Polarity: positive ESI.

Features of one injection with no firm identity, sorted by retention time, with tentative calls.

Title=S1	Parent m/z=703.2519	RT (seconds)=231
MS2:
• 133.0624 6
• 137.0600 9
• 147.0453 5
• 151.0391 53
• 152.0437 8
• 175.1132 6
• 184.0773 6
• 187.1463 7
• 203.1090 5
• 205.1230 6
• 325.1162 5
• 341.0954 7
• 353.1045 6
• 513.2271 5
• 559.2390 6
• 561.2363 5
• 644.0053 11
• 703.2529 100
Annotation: Tentative composition C40H40NaO10+. This scan alone may not settle the call. Confidence 0.69.
Peaks:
- 133.0624 C7H10NaO+
- 137.0600 C8H9O2+
- 151.0391 C8H7O3+
- 205.1230 C13H17O2+
- 703.2529 precursor
Possible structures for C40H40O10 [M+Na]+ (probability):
- Ramonanin B, (rel)-, C=C1C(c2ccc(O)c(OC)c2)OC(c2ccc(O)c(OC)c2)C12CCC1=C(C2)C(c2ccc(O)c(OC)c2)OC1c1ccc(O)c(OC)c1 (0.27)
- C=C1C(c2ccc(O)c(OC)c2)OC(c2ccc(O)c(OC)c2)C12CCC1=C(C2)C(c2ccc(O)c(CO)c2)OC1c1ccc(O)c(CO)c1 (0.03)
- other (0.70)

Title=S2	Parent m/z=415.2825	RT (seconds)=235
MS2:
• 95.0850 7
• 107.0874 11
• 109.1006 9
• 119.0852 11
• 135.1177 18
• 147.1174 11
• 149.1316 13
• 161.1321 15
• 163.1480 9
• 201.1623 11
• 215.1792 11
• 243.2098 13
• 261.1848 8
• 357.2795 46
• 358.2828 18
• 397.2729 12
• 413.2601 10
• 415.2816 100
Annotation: Likely ChenoDeoxyCholic acid, CC(CCC(=O)O)C1CCC2C3C(O)CC4CC(O)CCC4(C)C3CCC12C or a close isomer (C24H40O4, [M+Na]+). Class: Steroids and steroid derivatives. Confidence 0.90.
Peaks:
- 95.0850 C7H11+
- 109.1006 C8H13+
- 119.0852 C9H11+
- 135.1177 C10H15+
- 147.1174 C11H15+
- 161.1321 C12H17+
- 163.1480 C12H19+
- 215.1792 C16H23+
- 261.1848 C17H25O2+
- 357.2795 C24H37O2+
- 397.2729 C24H38NaO3+
- 415.2816 precursor
Possible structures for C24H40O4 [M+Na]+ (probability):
- Deoxycholic acid, CC(CCC(=O)O)C1CCC2C3CCC4CC(O)CCC4(C)C3CC(O)C12C (0.30)
- ChenoDeoxyCholic acid, CC(CCC(=O)O)C1CCC2C3C(O)CC4CC(O)CCC4(C)C3CCC12C (0.06)
- CC(CCC(=O)O)C1CCC2C3CCC4CC(O)CCC4(C)C3C(O)CC12C (0.05)
- Hyodeoxycholic acid, CC(CCC(=O)O)C1CCC2C3CC(O)C4CC(O)CCC4(C)C3CCC12C (0.03)
- other (0.56)

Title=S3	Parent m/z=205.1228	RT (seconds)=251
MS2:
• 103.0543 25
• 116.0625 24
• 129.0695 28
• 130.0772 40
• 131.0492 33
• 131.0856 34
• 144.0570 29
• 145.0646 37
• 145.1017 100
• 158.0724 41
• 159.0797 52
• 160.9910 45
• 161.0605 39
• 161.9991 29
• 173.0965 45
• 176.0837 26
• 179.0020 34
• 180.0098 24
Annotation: Tentative composition C13H17O2+. Confidence 0.89.
Peaks:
- 103.0543 C8H7+
- 116.0625 C9H8+•
- 129.0695 C10H9+
- 130.0772 C10H10+•
- 131.0492 C9H7O+
- 131.0856 C10H11+
- 144.0570 C10H8O+•
- 145.0646 C10H9O+
- 145.1017 C11H13+
- 158.0724 C11H10O+•
- 159.0797 C11H11O+
- 161.0605 C10H9O2+
- 173.0965 C12H13O+
- 176.0837 C11H12O2+•

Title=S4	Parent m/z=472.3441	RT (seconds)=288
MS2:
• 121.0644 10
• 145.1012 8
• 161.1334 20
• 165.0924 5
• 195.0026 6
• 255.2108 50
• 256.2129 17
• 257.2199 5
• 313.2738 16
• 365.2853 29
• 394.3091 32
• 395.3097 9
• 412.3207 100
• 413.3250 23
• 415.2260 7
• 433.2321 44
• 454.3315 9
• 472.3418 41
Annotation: Tentative composition C29H46NO4+. Confidence 0.67.
Peaks:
- 121.0644 C8H9O+
- 145.1012 C11H13+
- 161.1334 C12H17+
- 255.2108 C19H27+
- 313.2738 C19H37O3+
- 365.2853 C26H37O+
- 394.3091 C24H42O4+•
- 412.3207 C27H42NO2+
- 454.3315 C29H44NO3+
- 472.3418 precursor

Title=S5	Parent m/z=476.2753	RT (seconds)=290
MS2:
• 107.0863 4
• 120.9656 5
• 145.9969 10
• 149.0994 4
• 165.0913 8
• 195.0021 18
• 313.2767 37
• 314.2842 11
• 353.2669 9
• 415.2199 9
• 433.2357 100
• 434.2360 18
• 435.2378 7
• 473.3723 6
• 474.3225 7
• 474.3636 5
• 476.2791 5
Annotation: Ion formula C21H44NNaO7P+; adduct and structure open. This scan alone may not settle the call.

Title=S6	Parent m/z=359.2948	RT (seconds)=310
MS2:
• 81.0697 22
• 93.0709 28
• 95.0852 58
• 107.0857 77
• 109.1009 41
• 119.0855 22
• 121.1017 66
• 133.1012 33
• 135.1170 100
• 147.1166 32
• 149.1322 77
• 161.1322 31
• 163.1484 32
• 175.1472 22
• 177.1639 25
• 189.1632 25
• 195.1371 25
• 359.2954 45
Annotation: [M+H-H2O]+ of C24H40O3; best candidate, uncertain: Lithocholic acid, CC(CCC(=O)O)C1CCC2C3CCC4CC(O)CCC4(C)C3CCC12C. Confidence 0.60.
Peaks:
- 81.0697 C6H9+
- 93.0709 C7H9+
- 95.0852 C7H11+
- 107.0857 C8H11+
- 109.1009 C8H13+
- 119.0855 C9H11+
- 121.1017 C9H13+
- 133.1012 C10H13+
- 135.1170 C10H15+
- 147.1166 C11H15+
- 149.1322 C11H17+
- 161.1322 C12H17+
- 163.1484 C12H19+
- 177.1639 C13H21+
- 189.1632 C14H21+
- 359.2954 precursor
Possible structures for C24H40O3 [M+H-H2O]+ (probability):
- Lithocholic acid, CC(CCC(=O)O)C1CCC2C3CCC4CC(O)CCC4(C)C3CCC12C (0.60)
- CC(CCC(=O)O)C1CCC2C3CCC4CCCC(O)C4(C)C3CCC12C (0.04)
- 7alpha-Hydroxy-5beta-cholan-24-oic Acid, CC(CCC(=O)O)C1CCC2C3C(O)CC4CCCCC4(C)C3CCC12C (0.03)
- other (0.33)

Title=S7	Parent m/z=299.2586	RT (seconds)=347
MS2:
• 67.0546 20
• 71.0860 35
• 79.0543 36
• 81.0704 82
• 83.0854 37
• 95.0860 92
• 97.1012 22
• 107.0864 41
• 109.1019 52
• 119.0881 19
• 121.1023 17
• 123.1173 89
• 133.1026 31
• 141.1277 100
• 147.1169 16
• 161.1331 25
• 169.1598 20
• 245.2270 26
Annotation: [M+H]+ of C18H34O3; best candidate, uncertain: 10-Oxooctadecanoic acid, CCCCCCCCC(=O)CCCCCCCCC(=O)O. Confidence 0.64.
Peaks:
- 67.0546 C5H7+
- 71.0860 C5H11+
- 79.0543 C6H7+
- 81.0704 C6H9+
- 83.0854 C6H11+
- 95.0860 C7H11+
- 97.1012 C7H13+
- 107.0864 C8H11+
- 109.1019 C8H13+
- 121.1023 C9H13+
- 123.1173 C9H15+
- 141.1277 C9H17O+
- 147.1169 C11H15+
- 161.1331 C12H17+
- 169.1598 C11H21O+
- 245.2270 C18H29+
Possible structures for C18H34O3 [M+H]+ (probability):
- 10-Oxooctadecanoic acid, CCCCCCCCC(=O)CCCCCCCCC(=O)O (0.64)
- other (0.36)

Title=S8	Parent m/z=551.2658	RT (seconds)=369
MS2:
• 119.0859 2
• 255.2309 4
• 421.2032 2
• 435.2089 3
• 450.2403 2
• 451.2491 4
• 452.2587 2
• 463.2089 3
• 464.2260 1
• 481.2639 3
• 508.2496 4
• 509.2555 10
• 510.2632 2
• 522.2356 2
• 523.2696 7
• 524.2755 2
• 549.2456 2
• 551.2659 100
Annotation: Losses from the precursor: CO to 523.2696, C2H2O to 509.2555. Low-mass fragments fit 119.0859 C9H11+.

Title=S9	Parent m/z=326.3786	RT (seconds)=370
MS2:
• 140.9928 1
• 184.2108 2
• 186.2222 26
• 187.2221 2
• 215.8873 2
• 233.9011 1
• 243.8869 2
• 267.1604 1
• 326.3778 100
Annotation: [M]+ of C22H48N; a weak lead is Didecyl-dimethylammonium, CCCCCCCCCC[N+](C)(C)CCCCCCCCCC or something close to it. This scan alone may not settle the call. Confidence 0.58.
Peaks:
- 186.2222 C12H28N+
- 326.3778 precursor
Possible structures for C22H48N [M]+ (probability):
- Didecyl-dimethylammonium, CCCCCCCCCC[N+](C)(C)CCCCCCCCCC (0.58)
- other (0.42)

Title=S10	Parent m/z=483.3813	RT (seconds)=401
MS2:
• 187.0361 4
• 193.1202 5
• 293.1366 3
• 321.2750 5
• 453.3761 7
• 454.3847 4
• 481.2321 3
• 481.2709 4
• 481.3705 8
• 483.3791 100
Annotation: Tentative composition C30H52NaO3+. This scan alone may not settle the call.

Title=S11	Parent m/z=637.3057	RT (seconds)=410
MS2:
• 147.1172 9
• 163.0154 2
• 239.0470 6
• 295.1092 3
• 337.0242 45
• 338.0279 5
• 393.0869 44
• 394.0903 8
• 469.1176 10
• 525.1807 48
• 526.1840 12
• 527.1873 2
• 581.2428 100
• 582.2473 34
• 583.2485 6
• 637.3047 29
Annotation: Tentative composition C33H51O8P2+. Confidence 0.58.
Peaks:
- 147.1172 C11H15+
- 239.0470 C11H12O4P+
- 337.0242 C11H15O8P2+
- 393.0869 C15H23O8P2+
- 469.1176 C21H27O8P2+
- 525.1807 C25H35O8P2+
- 581.2428 C29H43O8P2+
- 637.3047 precursor
Possible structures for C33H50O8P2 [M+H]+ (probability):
- CC(C)(C)c1ccc(OP2(=O)OCC3(CO2)COP(=O)(Oc2ccc(C(C)(C)C)cc2C(C)(C)C)OC3)c(C(C)(C)C)c1 (0.47)
- other (0.53)

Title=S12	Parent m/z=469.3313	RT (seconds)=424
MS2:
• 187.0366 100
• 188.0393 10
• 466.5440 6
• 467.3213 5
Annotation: Tentative composition C28H46NaO4+. This scan alone may not settle the call. Confidence 0.62.
Peaks:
- 187.0366 C9H8NaO3+

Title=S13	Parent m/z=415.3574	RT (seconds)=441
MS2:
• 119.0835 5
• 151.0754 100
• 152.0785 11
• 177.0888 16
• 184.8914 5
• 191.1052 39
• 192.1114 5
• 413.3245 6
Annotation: Tentative composition C28H47O2+. This ion alone may not settle the call. Confidence 0.75.
Peaks:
- 151.0754 C9H11O2+

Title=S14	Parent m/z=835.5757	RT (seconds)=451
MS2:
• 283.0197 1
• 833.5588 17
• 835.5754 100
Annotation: Tentative composition C42H84NaO14+. This ion alone may not settle the call.

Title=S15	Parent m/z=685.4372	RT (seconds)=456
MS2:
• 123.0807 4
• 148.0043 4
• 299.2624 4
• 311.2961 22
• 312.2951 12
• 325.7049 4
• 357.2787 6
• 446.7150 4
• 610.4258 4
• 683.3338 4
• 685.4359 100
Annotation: Ion formula C42H63NaO4P+; adduct and structure open. This ion alone may not settle the call.

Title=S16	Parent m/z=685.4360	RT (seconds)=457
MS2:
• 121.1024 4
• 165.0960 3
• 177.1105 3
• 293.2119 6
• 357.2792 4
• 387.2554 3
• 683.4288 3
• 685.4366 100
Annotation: Ion formula C42H63NaO4P+; adduct and structure open. This ion alone may not settle the call.

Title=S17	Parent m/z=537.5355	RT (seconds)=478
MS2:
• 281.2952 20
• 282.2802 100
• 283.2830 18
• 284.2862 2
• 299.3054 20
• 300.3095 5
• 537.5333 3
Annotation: [M+H]+ of C34H68N2O2; a weak lead is N-[2-(hexadecanoylamino)ethyl]hexadecanamide, CCCCCCCCCCCCCCCC(=O)NCCNC(=O)CCCCCCCCCCCCCCC or something close to it. Confidence 0.68.
Peaks:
- 281.2952 C18H37N2+
- 282.2802 C18H36NO+
- 299.3054 C18H39N2O+
- 537.5333 precursor
Possible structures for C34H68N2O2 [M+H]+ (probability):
- N-[2-(hexadecanoylamino)ethyl]hexadecanamide, CCCCCCCCCCCCCCCC(=O)NCCNC(=O)CCCCCCCCCCCCCCC (0.68)
- other (0.32)

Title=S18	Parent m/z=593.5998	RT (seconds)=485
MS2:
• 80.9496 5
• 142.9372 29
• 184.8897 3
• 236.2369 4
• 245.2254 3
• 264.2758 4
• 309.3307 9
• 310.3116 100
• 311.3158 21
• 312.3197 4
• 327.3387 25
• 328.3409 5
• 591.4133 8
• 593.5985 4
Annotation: Likely CCCCCCCCCCCCCCCCCC(=O)NCCNC(=O)CCCCCCCCCCCCCCCCC or a close isomer (C38H76N2O2, [M+H]+). Class: Fatty Acyls. Confidence 0.73.
Peaks:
- 236.2369 C16H30N+
- 310.3116 C20H40NO+
- 327.3387 C20H43N2O+
- 593.5985 precursor
Possible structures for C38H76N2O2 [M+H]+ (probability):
- CCCCCCCCCCCCCCCCCC(=O)NCCNC(=O)CCCCCCCCCCCCCCCCC (0.73)
- N-(2-aminoethyl)-N-octadecanoyloctadecanamide, CCCCCCCCCCCCCCCCCC(=O)N(CCN)C(=O)CCCCCCCCCCCCCCCCC (0.05)
- other (0.22)

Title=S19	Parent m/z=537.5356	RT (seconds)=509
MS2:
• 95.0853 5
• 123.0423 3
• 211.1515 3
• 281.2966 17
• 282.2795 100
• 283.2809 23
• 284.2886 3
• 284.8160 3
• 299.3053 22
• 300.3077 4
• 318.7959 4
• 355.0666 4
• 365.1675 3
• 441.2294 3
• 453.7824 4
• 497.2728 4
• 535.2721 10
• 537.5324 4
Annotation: [M+H]+ of C34H68N2O2; a weak lead is N-[2-(hexadecanoylamino)ethyl]hexadecanamide, CCCCCCCCCCCCCCCC(=O)NCCNC(=O)CCCCCCCCCCCCCCC or something close to it. This scan alone may not settle the call. Confidence 0.68.
Peaks:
- 95.0853 C7H11+
- 281.2966 C18H37N2+
- 282.2795 C18H36NO+
- 299.3053 C18H39N2O+
- 537.5324 precursor
Possible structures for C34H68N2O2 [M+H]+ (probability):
- N-[2-(hexadecanoylamino)ethyl]hexadecanamide, CCCCCCCCCCCCCCCC(=O)NCCNC(=O)CCCCCCCCCCCCCCC (0.68)
- other (0.32)

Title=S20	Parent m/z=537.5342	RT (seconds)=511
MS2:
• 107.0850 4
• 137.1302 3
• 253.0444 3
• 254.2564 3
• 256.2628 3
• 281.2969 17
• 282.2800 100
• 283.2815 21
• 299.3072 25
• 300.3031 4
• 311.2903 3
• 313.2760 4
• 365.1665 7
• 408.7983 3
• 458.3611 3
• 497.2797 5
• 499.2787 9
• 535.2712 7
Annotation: [M+H]+ of C34H68N2O2; a weak lead is N-[2-(hexadecanoylamino)ethyl]hexadecanamide, CCCCCCCCCCCCCCCC(=O)NCCNC(=O)CCCCCCCCCCCCCCC or something close to it. This scan alone may not settle the call. Confidence 0.58.
Peaks:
- 282.2800 C18H36NO+
- 299.3072 C18H39N2O+
Possible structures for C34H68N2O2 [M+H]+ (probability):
- N-[2-(hexadecanoylamino)ethyl]hexadecanamide, CCCCCCCCCCCCCCCC(=O)NCCNC(=O)CCCCCCCCCCCCCCC (0.58)
- other (0.42)

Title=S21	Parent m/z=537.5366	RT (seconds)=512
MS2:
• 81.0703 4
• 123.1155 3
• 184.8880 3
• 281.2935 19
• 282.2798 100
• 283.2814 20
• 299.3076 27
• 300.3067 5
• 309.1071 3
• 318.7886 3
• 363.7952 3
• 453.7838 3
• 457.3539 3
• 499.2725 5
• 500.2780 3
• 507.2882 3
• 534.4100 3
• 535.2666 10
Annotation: [M+H]+ of C34H68N2O2; a weak lead is N-[2-(hexadecanoylamino)ethyl]hexadecanamide, CCCCCCCCCCCCCCCC(=O)NCCNC(=O)CCCCCCCCCCCCCCC or something close to it. Class: Fatty Acyls. This scan alone may not settle the call. Confidence 0.67.
Peaks:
- 282.2798 C18H36NO+
Possible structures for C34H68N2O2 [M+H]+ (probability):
- N-[2-(hexadecanoylamino)ethyl]hexadecanamide, CCCCCCCCCCCCCCCC(=O)NCCNC(=O)CCCCCCCCCCCCCCC (0.67)
- other (0.33)

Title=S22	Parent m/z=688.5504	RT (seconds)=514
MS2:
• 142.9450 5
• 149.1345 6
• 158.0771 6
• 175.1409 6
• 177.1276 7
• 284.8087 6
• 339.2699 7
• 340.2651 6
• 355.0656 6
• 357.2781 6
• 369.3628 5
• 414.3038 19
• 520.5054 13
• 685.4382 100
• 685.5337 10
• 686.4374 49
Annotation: Tentative composition C42H74NO6+. This scan alone may not settle the call. Some main peaks are unassigned, so the spectrum may be mixed.

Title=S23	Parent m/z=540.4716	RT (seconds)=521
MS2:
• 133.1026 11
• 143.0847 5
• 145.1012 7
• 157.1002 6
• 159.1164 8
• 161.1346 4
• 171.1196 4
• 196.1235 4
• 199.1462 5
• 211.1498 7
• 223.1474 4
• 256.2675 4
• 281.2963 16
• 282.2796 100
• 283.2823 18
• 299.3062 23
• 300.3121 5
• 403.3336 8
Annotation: Low-mass fragments fit 159.1164 C12H15+, 145.1012 C11H13+.

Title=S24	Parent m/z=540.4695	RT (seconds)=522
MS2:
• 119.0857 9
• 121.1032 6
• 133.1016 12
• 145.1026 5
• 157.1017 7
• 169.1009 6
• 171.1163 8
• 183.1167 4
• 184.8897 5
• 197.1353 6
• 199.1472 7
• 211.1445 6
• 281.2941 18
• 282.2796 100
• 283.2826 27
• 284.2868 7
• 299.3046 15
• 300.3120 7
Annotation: Low-mass fragments fit 171.1163 C13H15+, 169.1009 C13H13+, 157.1017 C12H13+, 133.1016 C10H13+, 119.0857 C9H11+.

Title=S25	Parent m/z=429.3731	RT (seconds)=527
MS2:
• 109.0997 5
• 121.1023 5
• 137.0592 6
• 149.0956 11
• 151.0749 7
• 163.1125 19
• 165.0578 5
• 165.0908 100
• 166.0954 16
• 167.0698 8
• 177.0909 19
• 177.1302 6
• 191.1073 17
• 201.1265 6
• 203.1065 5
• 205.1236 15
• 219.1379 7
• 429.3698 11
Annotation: Likely formula C29H48O2 ([M+H]+, ion C29H49O2+). Confidence 0.71.
Peaks:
- 121.1023 C9H13+
- 137.0592 C8H9O2+
- 149.0956 C10H13O+
- 151.0749 C9H11O2+
- 163.1125 C11H15O+
- 165.0908 C10H13O2+
- 177.0909 C11H13O2+
- 191.1073 C12H15O2+
- 203.1065 C13H15O2+
- 205.1236 C13H17O2+
- 219.1379 C14H19O2+
- 429.3698 precursor
Possible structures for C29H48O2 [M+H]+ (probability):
- C=C(C)CCCC(C)CCCC(C)CCCC1(C)CCc2c(C)c(O)c(C)c(C)c2O1 (0.30)
- C=C(C)C(CCC(C)CCCC(C)C)CCC1(C)CCc2c(C)c(O)c(C)c(C)c2O1 (0.03)
- other (0.67)
